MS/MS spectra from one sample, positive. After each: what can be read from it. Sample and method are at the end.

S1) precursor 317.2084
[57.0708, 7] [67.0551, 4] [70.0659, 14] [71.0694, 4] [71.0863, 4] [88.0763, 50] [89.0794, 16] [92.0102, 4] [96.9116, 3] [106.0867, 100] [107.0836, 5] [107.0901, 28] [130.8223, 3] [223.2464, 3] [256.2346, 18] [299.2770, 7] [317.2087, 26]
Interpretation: By mass alone: 106.0867 C4H12NO2+, 88.0763 C4H10NO+. Formula: undetermined. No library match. RT 33.2 min.

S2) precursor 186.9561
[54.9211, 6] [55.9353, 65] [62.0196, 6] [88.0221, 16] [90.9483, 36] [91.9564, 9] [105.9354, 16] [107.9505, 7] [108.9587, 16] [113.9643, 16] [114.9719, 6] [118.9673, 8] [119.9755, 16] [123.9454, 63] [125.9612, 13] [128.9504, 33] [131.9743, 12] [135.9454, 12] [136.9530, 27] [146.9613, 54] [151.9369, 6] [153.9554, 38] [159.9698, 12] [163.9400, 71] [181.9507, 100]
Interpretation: Likely inorganic or metal-containing ion. RT 33.3 min.

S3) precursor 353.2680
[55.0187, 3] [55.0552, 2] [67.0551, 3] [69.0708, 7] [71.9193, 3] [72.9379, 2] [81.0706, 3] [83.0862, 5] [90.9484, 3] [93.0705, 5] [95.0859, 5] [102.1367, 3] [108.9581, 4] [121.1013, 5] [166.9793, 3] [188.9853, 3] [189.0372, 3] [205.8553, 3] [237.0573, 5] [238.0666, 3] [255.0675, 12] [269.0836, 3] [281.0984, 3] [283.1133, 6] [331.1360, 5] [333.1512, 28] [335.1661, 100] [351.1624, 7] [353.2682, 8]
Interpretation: Best ion formula, uncertain: C21H37O4+. This spectrum alone may not be enough to confirm it. Much of the strong signal is not assigned to this ion. RT 33.5 min.

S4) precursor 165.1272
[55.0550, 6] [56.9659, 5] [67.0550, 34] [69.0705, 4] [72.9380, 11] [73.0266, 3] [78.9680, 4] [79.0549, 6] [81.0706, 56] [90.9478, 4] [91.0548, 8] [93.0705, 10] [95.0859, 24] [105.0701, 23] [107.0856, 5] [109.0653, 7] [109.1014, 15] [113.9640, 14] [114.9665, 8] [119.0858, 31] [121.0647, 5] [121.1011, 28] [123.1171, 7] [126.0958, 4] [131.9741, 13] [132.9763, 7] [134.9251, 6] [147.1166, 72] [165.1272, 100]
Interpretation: Likely formula C11H16O ([M+H]+, ion C11H17O+). Likely class: Organooxygen compounds. RT 33.9 min.
Chance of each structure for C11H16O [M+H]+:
  0.10 bicyclo[5.3.1]undec-7-en-2-one, O=C1CCCCC2=CCCC1C2
  0.90 other
Annotated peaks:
  m/z 55.0550 C4H7+ (loss of C7H10O)
  m/z 67.0550 C5H7+ (loss of C6H10O)
  m/z 69.0705 C5H9+ (loss of C6H8O)
  m/z 79.0549 C6H7+ (loss of C5H10O)
  m/z 81.0706 C6H9+ (loss of C5H8O)
  m/z 91.0548 C7H7+ (loss of C4H10O)
  m/z 93.0705 C7H9+ (loss of C4H8O)
  m/z 95.0859 C7H11+ (loss of C4H6O)
  m/z 105.0701 C8H9+ (loss of C3H8O)
  m/z 107.0856 C8H11+ (loss of C3H6O)
  m/z 109.0653 C7H9O+ (loss of C4H8)
  m/z 109.1014 C8H13+ (loss of C3H4O)
  m/z 119.0858 C9H11+ (loss of C2H6O)
  m/z 121.0647 C8H9O+ (loss of C3H8)
  m/z 121.1011 C9H13+ (loss of C2H4O)
  m/z 123.1171 C9H15+ (loss of C2H2O)
  m/z 147.1166 C11H15+ (loss of H2O)
  m/z 165.1272 precursor

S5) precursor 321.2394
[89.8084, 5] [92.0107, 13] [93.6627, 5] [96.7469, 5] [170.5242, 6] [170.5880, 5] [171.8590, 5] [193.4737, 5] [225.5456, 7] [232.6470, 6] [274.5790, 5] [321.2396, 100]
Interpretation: Ion formula C18H34NaO3+; adduct and structure open. Another ion of the same compound would help confirm this. RT 33.9 min.

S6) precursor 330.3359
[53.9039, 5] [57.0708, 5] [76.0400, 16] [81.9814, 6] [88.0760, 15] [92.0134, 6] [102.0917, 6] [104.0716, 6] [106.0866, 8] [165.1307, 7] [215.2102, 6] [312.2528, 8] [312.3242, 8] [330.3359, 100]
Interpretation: Likely formula C20H43NO2 ([M+H]+, ion C20H44NO2+). RT 33.9 min.
Chance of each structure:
  0.39 2-[hexadecyl(2-hydroxyethyl)amino]ethanol, CCCCCCCCCCCCCCCCN(CCO)CCO as [M+H]+
  0.08 eicosanoate, CCCCCCCCCCCCCCCCCCCC(=O)O as [M+NH4]+
  0.53 other
Annotated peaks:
  m/z 57.0708 C4H9+
  m/z 76.0400 C2H6NO2+
  m/z 88.0760 C4H10NO+
  m/z 102.0917 C5H12NO+
  m/z 104.0716 C4H10NO2+
  m/z 106.0866 C4H12NO2+
  m/z 330.3359 precursor

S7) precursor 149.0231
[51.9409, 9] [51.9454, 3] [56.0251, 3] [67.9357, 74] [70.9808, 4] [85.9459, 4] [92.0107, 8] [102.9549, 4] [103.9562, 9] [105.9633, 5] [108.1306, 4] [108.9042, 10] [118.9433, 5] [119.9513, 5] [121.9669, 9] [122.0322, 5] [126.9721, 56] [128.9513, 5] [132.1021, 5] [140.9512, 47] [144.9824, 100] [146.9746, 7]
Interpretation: Ion formula C8H5O3+; adduct and structure open. May be an in-source fragment. Much of the strong signal is not assigned to this ion. RT 34.8 min.

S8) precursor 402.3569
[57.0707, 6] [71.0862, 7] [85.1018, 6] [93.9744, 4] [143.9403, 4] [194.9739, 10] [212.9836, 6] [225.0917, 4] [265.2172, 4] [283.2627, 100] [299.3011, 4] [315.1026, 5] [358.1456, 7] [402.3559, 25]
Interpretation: By mass alone: 85.1018 C6H13+, 71.0862 C5H11+. Formula: undetermined. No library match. RT 35.9 min.

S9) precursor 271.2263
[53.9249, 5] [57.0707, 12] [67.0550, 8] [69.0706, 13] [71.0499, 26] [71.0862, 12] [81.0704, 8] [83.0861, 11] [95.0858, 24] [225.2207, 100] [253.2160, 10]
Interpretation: Likely formula C16H30O3 ([M+H]+, ion C16H31O3+). RT 36.1 min.

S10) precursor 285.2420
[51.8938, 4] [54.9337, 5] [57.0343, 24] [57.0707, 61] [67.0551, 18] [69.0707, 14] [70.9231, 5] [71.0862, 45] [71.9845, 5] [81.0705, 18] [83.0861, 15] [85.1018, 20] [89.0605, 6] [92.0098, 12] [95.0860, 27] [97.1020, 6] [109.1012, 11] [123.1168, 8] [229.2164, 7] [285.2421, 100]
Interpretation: A weak lead: MG 14:0, C17H34O4, [M+H-H2O]+. RT 37.1 min.
Annotated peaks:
  m/z 57.0343 C3H5O+
  m/z 57.0707 C4H9+
  m/z 67.0551 C5H7+
  m/z 69.0707 C5H9+
  m/z 71.0862 C5H11+
  m/z 81.0705 C6H9+
  m/z 83.0861 C6H11+
  m/z 85.1018 C6H13+
  m/z 95.0860 C7H11+ (loss of C10H22O3)
  m/z 97.1020 C7H13+ (loss of C10H20O3)
  m/z 109.1012 C8H13+ (loss of C9H20O3)
  m/z 123.1168 C9H15+ (loss of C8H18O3)
  m/z 229.2164 C14H29O2+ (loss of C3H4O)
  m/z 285.2421 precursor

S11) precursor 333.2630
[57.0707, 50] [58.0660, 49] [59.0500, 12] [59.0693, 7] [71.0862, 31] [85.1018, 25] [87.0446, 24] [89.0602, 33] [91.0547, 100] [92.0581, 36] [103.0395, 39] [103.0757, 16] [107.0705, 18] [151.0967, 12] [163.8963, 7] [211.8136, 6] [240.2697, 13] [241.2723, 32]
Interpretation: By mass alone: 151.0967 C6H15O4+, 107.0705 C4H11O3+, 103.0757 C5H11O2+, 103.0395 C4H7O3+, 91.0547 C7H7+, 89.0602 C4H9O2+, 87.0446 C4H7O2+, 85.1018 C6H13+, 71.0862 C5H11+. Formula: undetermined. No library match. RT 37.9 min.

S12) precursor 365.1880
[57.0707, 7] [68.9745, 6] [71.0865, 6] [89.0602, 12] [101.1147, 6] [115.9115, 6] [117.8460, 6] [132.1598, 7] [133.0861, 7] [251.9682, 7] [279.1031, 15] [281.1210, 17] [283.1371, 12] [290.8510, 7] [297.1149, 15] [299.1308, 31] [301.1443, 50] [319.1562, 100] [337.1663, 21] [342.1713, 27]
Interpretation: By mass alone: 133.0861 C6H13O3+, 89.0602 C4H9O2+. Formula: undetermined. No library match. RT 40.0 min.

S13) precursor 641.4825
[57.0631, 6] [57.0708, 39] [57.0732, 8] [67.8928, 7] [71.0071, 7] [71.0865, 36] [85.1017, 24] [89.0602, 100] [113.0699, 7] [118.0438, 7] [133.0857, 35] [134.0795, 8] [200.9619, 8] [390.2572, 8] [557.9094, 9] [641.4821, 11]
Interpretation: Likely formula C33H68O11 ([M+H]+, ion C33H69O11+). Likely class: Organooxygen compounds. RT 40.1 min.
Chance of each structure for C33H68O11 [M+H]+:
  0.48 C13-Alcohol-10-ethoxylate, CCCCCCCCCCCCCOCCOCCOCCOCCOCCOCCOCCOCCOCCOCCO
  0.52 other
Annotated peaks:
  m/z 57.0708 C4H9+
  m/z 71.0865 C5H11+
  m/z 85.1017 C6H13+
  m/z 89.0602 C4H9O2+
  m/z 133.0857 C6H13O3+
  m/z 641.4821 precursor

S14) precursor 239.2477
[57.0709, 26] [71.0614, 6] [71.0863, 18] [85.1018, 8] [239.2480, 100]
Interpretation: Ion formula C15H31N2+; adduct and structure open. This scan alone may not settle the call. RT 40.4 min.
Annotated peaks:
  m/z 57.0709 C4H9+ (loss of C11H22N2)
  m/z 71.0614 C3H7N2+ (loss of C12H24)
  m/z 71.0863 C5H11+ (loss of C10H20N2)
  m/z 85.1018 C6H13+ (loss of C9H18N2)
  m/z 239.2480 precursor

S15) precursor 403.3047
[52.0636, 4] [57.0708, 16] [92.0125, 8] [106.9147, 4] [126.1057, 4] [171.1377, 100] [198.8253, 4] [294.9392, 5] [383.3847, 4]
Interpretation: Likely formula C22H42O6 ([M+H]+, ion C22H43O6+). This scan alone may not settle the call. RT 42.5 min.
Chance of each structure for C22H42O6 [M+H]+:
  0.04 Span 40, CCCCCCCCCCCCCCCC(=O)OCC(O)C1OCC(O)C1O
  0.03 dinonan-3-yl (2R,3R)-2,3-dihydroxybutanedioate, CCCCCCC(CC)OC(=O)C(O)C(O)C(=O)OC(CC)CCCCCC
  0.03 bis(7-methyloctyl) 2,3-dihydroxybutanedioate, CC(C)CCCCCCOC(=O)C(O)C(O)C(=O)OCCCCCCC(C)C
  0.90 other
Annotated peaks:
  m/z 57.0708 C4H9+
  m/z 171.1377 C10H19O2+

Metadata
MS platform: Q Exactive
Material: sewage sludge
Method: iterative inclusion list acquisition
Study: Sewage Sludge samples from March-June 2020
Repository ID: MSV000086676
